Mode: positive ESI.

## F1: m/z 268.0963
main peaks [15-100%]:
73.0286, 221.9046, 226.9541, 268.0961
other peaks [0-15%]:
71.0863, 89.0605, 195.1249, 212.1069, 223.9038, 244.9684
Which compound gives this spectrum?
Best ion formula, uncertain: C16H14NO3+. A better scan would help confirm this. RT 4.9 min.

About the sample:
Acquired on: Q Exactive
Preparation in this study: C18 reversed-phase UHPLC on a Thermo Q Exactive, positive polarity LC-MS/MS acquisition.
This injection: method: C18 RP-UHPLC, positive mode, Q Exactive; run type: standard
Study: ONR HumanStudy
MassIVE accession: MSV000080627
